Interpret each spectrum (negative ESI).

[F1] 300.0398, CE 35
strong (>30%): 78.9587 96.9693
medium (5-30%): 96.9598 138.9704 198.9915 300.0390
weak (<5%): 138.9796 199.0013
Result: Peaks explained: 138.9704 C2H3O5S-, 96.9598 HO4S-. C8H14NO9S-; most likely C8H15NO9S as [M-H]-. No structure assigned. Some main peaks are unassigned, so the spectrum may be mixed. The spectrum may be mixed. RT 1.0 min.

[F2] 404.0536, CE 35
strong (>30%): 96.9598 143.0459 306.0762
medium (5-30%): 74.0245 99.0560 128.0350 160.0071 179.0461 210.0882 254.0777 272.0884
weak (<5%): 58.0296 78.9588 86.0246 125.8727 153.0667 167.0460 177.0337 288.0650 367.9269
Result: Neutral losses: H3PO4 to 306.0762. Candidate ion formulas, none certain: C10H19N3O10PS- (score 0.23, explains 84%). RT 1.5 min.

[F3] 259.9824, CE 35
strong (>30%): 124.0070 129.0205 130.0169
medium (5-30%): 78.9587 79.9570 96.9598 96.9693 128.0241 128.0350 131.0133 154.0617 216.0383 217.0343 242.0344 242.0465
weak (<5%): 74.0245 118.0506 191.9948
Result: Not annotated. RT 0.7 min.

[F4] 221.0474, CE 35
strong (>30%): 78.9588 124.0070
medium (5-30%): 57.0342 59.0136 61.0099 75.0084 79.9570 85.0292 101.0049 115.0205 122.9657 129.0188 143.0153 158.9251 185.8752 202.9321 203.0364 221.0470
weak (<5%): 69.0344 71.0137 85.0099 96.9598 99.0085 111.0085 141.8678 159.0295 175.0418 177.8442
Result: Neutral losses: H2O to 203.0364. RT 0.8 min.

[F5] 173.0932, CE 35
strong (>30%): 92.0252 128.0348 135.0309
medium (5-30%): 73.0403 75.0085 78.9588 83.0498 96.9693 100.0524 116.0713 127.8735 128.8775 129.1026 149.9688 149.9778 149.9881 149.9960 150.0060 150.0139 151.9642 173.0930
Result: Neutral losses: C2H7N to 128.0348. Ion formula probably C7H13N2O3-. The call may need more than this one scan. Some main peaks are unassigned, so the spectrum may be mixed. The spectrum may be mixed. RT 1.9 min.

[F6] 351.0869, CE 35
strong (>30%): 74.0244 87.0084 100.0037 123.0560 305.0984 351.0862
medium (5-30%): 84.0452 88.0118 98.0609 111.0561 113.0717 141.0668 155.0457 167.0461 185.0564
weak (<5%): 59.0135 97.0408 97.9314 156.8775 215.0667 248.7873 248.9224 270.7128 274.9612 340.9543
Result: Candidate ion formulas, none certain: C12H19N2O8S- (score 0.86, explains 87%). If right, neutral C12H20N2O8S, [M-H]-. Assuming C12H19N2O8S-: peaks explained: 305.0984 C11H17N2O8-, 185.0564 C7H9N2O4-, 123.0560 C6H7N2O-, 100.0037 C3H2NO3-, 87.0084 C3H3O3-, 74.0244 C2H4NO2-. RT 4.1 min.

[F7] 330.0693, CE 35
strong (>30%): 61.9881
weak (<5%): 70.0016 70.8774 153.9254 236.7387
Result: Unknown. RT 3.6 min.

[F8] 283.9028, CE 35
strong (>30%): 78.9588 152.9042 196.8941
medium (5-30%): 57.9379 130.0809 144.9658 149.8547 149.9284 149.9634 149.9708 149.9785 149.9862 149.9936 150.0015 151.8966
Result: Likely inorganic or metal-containing ion. RT 3.0 min.

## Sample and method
Source: Homo sapiens
Acquired on: Thermo Fusion Tribrid Orbitrap
Material: colon biopsy
Clinical group: ulcerative colitis
Treatment: after FMT-AID
Sample: sample source: Biopsy; chromatography: Reversed phase; ACQUITY UPLC CSH C18 (100 x 1 mm, 1.7 um); factor: Post-FMT
Data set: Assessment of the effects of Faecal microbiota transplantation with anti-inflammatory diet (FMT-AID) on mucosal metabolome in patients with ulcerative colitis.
